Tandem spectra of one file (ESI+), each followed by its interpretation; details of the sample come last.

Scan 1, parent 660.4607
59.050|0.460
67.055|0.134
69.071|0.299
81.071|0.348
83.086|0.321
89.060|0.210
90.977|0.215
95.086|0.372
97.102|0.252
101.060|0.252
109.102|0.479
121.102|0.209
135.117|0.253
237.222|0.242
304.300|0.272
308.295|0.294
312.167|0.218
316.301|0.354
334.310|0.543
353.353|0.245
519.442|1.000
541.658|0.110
Tentative composition C35H67NO8P+. Class: Glycerophospholipids. (p = 0.75). tR 53.3 min.
Peak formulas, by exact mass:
m/z 519.442 C33H59O4+
m/z 316.301 C22H38N+
m/z 308.295 C20H38NO+
m/z 304.300 C21H38N+
m/z 237.222 C16H29O+
m/z 135.117 C10H15+
m/z 121.102 C9H13+
m/z 109.102 C8H13+
m/z 101.060 C5H9O2+
m/z 97.102 C7H13+
m/z 95.086 C7H11+
m/z 83.086 C6H11+
m/z 81.071 C6H9+
m/z 69.071 C5H9+
m/z 67.055 C5H7+
m/z 59.050 C3H7O+

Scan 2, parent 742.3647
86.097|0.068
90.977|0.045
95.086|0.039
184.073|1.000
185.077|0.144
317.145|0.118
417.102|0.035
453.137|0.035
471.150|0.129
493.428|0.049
Low-mass fragments fit 86.097 C5H12N+. Formula candidates: C33H58N3NaO12P+ (score 0.35, explains 95%). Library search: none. tR 53.5 min.

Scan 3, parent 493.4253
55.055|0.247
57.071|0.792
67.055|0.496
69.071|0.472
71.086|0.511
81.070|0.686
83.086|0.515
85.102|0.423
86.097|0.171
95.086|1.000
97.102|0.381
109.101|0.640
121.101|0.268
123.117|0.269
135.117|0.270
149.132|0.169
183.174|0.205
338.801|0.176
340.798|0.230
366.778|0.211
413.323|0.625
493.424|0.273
Low-mass fragments fit 135.117 C10H15+, 123.117 C9H15+, 121.101 C9H13+, 109.101 C8H13+, 97.102 C7H13+, 95.086 C7H11+, 85.102 C6H13+, 83.086 C6H11+, 81.070 C6H9+, 71.086 C5H11+, 69.071 C5H9+, 67.055 C5H7+. No formula scored well. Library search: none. tR 53.6 min.

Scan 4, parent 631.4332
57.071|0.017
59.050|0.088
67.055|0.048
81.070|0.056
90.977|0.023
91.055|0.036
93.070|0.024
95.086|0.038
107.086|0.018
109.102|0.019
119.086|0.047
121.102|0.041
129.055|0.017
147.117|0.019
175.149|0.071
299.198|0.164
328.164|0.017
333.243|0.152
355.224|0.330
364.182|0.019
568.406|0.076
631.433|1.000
Low-mass fragments fit 129.055 C6H9O3+, 121.102 C9H13+, 119.086 C9H11+, 109.102 C8H13+, 107.086 C8H11+, 95.086 C7H11+, 93.070 C7H9+, 91.055 C7H7+, 81.070 C6H9+, 67.055 C5H7+. No formula scored well. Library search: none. tR 53.8 min.

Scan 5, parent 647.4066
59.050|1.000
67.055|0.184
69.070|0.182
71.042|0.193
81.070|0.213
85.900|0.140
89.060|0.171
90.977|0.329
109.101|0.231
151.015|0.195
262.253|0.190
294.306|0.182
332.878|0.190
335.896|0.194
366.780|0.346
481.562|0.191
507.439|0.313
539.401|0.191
Low-mass fragments fit 109.101 C8H13+, 89.060 C4H9O2+, 81.070 C6H9+, 69.070 C5H9+, 59.050 C3H7O+. Often a marker: 89.060 (polyethylene glycol unit); isomers are possible. No formula scored well. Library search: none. tR 53.9 min.

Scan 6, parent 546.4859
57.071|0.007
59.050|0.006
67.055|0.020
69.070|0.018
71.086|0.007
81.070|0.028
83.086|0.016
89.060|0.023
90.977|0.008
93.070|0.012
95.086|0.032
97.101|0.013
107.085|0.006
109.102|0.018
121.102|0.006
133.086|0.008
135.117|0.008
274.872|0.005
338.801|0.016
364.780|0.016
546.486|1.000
Tentatively the lipid Cer 33:1;O2 (C33H65NO3, [M+Na]+). (p = 0.55). tR 54.0 min.
Peak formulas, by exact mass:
m/z 546.486 C33H65NNaO3+ precursor
m/z 135.117 C10H15+
m/z 121.102 C9H13+
m/z 109.102 C8H13+
m/z 107.085 C8H11+
m/z 97.101 C7H13+
m/z 95.086 C7H11+
m/z 93.070 C7H9+
m/z 83.086 C6H11+
m/z 81.070 C6H9+
m/z 71.086 C5H11+
m/z 69.070 C5H9+
m/z 67.055 C5H7+
m/z 59.050 C3H7O+
m/z 57.071 C4H9+

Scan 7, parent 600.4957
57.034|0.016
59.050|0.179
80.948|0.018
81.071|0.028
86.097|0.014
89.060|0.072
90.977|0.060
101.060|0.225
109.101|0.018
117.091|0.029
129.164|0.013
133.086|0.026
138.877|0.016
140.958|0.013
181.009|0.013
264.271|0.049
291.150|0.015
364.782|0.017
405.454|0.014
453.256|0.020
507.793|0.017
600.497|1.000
Tentatively the lipid Cer 36:3;O3 (C36H67NO4, [M+Na]+). This ion alone may not settle the call. (p = 0.57). tR 54.5 min.
Peak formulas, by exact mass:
m/z 600.497 C36H67NNaO4+ precursor
m/z 129.164 C9H21+
m/z 117.091 C6H13O2+
m/z 109.101 C8H13+
m/z 101.060 C5H9O2+
m/z 86.097 C5H12N+
m/z 81.071 C6H9+
m/z 59.050 C3H7O+
m/z 57.034 C3H5O+

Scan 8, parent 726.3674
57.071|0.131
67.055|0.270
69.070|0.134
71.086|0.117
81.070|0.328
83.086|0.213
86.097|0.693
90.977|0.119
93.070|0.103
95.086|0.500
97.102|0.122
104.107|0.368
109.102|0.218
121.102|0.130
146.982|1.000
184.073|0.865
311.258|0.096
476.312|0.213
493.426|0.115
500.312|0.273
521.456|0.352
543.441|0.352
Low-mass fragments fit 121.102 C9H13+, 109.102 C8H13+, 104.107 C5H14NO+, 97.102 C7H13+, 95.086 C7H11+, 93.070 C7H9+, 86.097 C5H12N+, 83.086 C6H11+, 81.070 C6H9+, 71.086 C5H11+, 69.070 C5H9+, 67.055 C5H7+. Often a marker: 104.107 (choline); isomers are possible. No formula scored well. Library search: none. tR 54.8 min.

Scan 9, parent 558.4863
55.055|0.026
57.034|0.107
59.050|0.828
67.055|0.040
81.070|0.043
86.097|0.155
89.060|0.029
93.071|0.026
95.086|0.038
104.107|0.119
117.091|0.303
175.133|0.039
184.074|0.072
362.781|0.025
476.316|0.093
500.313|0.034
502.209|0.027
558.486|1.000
Low-mass fragments fit 117.091 C6H13O2+, 104.107 C5H14NO+, 86.097 C5H12N+, 81.070 C6H9+. No formula scored well. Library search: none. tR 54.9 min.

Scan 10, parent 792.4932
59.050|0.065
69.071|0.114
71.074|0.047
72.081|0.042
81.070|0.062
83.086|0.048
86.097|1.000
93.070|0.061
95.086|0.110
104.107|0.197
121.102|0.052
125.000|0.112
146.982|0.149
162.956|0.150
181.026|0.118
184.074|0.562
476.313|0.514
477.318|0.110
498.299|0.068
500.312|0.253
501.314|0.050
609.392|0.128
Low-mass fragments fit 121.102 C9H13+, 104.107 C5H14NO+, 95.086 C7H11+, 93.070 C7H9+, 86.097 C5H12N+, 81.070 C6H9+, 69.071 C5H9+. Often a marker: 104.107 (choline); isomers are possible. No formula scored well. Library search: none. tR 54.9 min.

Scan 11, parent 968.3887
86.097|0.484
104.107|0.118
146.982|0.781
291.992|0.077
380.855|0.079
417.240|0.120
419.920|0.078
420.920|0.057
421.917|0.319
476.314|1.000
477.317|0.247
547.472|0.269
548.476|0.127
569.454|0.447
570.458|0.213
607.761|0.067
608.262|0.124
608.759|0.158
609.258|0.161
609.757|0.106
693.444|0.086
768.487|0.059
Low-mass fragments fit 104.107 C5H14NO+, 86.097 C5H12N+. No formula scored well. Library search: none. tR 55.2 min.

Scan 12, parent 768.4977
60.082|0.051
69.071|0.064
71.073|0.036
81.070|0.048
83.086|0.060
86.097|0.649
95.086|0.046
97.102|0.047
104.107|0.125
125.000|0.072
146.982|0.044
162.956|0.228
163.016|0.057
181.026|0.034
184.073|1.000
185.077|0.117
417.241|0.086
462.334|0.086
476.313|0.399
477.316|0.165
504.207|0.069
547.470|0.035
Tentatively the lipid PC 32:2 (C40H76NO8P, [M+K]+). (p = 0.54). tR 55.3 min.
Peak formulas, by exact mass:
m/z 162.956 C2H5KO4P+
m/z 104.107 C5H14NO+
m/z 97.102 C7H13+
m/z 95.086 C7H11+
m/z 86.097 C5H12N+
m/z 83.086 C6H11+
m/z 81.070 C6H9+
m/z 69.071 C5H9+
m/z 60.082 C3H10N+

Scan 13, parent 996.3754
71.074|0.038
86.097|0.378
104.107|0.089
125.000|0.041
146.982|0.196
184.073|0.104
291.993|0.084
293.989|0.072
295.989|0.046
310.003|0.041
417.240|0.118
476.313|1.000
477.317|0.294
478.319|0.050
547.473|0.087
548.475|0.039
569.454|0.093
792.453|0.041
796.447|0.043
Low-mass fragments fit 104.107 C5H14NO+, 86.097 C5H12N+. No formula scored well. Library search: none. tR 55.3 min.

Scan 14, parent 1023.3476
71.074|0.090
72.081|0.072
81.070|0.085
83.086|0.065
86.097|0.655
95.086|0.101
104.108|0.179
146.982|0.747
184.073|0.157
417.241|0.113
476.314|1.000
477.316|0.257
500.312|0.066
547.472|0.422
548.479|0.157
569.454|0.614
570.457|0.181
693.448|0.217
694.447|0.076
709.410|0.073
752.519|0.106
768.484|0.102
Low-mass fragments fit 104.108 C5H14NO+, 95.086 C7H11+, 86.097 C5H12N+, 83.086 C6H11+, 81.070 C6H9+, 72.081 C4H10N+. Often a marker: 104.108 (choline); isomers are possible. No formula scored well. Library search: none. tR 55.3 min.

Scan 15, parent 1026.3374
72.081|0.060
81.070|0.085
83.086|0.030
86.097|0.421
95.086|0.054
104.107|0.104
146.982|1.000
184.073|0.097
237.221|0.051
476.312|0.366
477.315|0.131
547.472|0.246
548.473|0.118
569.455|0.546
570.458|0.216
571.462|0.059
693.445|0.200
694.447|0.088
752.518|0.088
Low-mass fragments fit 104.107 C5H14NO+, 95.086 C7H11+, 86.097 C5H12N+, 81.070 C6H9+, 72.081 C4H10N+. No formula scored well. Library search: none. tR 55.3 min.

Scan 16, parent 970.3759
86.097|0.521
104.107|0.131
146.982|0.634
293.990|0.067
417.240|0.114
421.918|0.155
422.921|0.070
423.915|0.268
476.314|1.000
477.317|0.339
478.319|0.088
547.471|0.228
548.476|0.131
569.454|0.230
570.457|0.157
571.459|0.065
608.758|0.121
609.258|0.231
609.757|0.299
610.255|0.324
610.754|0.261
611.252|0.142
Low-mass fragments fit 104.107 C5H14NO+, 86.097 C5H12N+. No formula scored well. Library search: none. tR 55.5 min.

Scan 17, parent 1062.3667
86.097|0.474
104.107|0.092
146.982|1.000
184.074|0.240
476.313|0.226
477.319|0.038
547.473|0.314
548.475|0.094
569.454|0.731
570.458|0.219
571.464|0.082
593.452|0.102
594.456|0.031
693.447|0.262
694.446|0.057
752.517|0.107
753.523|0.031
Low-mass fragments fit 104.107 C5H14NO+, 86.097 C5H12N+. No formula scored well. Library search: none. tR 55.5 min.

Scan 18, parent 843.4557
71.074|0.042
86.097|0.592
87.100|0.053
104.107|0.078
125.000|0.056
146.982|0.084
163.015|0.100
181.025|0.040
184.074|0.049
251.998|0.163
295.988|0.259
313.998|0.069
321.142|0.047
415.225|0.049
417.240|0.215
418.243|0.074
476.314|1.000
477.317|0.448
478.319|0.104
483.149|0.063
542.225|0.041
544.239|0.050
Low-mass fragments fit 104.107 C5H14NO+, 86.097 C5H12N+. No formula scored well. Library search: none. tR 55.8 min.

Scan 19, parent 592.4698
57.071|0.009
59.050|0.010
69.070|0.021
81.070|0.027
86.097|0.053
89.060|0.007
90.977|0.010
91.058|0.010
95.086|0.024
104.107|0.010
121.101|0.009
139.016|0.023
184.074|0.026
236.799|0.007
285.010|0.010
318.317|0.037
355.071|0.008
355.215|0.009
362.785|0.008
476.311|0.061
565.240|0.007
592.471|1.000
Tentative composition C32H67NO6P+. (p = 0.81). tR 56.2 min.
Peak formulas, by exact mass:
m/z 592.471 C32H67NO6P+ precursor
m/z 318.317 C22H40N+
m/z 184.074 C5H15NO4P+
m/z 139.016 C3H8O4P+
m/z 121.101 C9H13+
m/z 104.107 C5H14NO+
m/z 95.086 C7H11+
m/z 86.097 C5H12N+
m/z 81.070 C6H9+
m/z 69.070 C5H9+
m/z 59.050 C3H7O+
m/z 57.071 C4H9+

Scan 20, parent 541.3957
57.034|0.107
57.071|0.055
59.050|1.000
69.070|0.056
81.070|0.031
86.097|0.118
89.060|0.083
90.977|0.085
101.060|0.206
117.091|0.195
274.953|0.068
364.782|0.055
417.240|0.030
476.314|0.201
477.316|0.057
Low-mass fragments fit 117.091 C6H13O2+, 101.060 C5H9O2+, 89.060 C4H9O2+, 86.097 C5H12N+, 69.070 C5H9+, 57.071 C4H9+. No formula scored well. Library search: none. tR 56.4 min.

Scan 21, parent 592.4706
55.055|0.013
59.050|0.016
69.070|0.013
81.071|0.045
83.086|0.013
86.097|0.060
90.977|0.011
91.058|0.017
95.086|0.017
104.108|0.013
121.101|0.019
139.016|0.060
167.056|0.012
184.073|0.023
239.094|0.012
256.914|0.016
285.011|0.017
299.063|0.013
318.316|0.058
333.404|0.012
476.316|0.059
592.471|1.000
Tentatively the lipid LPC O-24:1 (C32H66NO6P, [M+H]+). (p = 0.59). tR 56.6 min.
Peak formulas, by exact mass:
m/z 592.471 C32H67NO6P+ precursor
m/z 318.316 C22H40N+
m/z 184.073 C5H15NO4P+
m/z 139.016 C3H8O4P+
m/z 121.101 C9H13+
m/z 104.108 C5H14NO+
m/z 95.086 C7H11+
m/z 86.097 C5H12N+
m/z 83.086 C6H11+
m/z 81.071 C6H9+
m/z 69.070 C5H9+
m/z 59.050 C3H7O+
m/z 55.055 C4H7+

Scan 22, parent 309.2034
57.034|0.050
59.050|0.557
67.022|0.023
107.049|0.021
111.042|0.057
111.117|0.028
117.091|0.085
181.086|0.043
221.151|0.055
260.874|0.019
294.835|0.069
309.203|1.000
Tentatively 2,2,4-Trimethyl-1,3-pentadienol diisobutyrate, CC(C)C(=O)OCC(C)(C)C(OC(=O)C(C)C)C(C)C or a related isomer (C16H30O4, [M+Na]+). (p = 0.61). tR 56.9 min.
Peak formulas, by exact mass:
m/z 309.203 C16H30NaO4+ precursor
m/z 117.091 C6H13O2+
m/z 111.117 C8H15+
m/z 111.042 C4H8NaO2+
m/z 59.050 C3H7O+
m/z 57.034 C3H5O+
Possible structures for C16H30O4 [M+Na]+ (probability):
0.30 2,2,4-Trimethyl-1,3-pentadienol diisobutyrate, CC(C)C(=O)OCC(C)(C)C(OC(=O)C(C)C)C(C)C
0.70 something else

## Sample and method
Sample origin: Vulcanidas insolatus
Mass spectrometer: Q Exactive
Preparation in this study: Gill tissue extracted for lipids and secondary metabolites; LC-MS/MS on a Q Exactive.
Material: gill tissue
Dataset: Bathymodiolus comp
Accession: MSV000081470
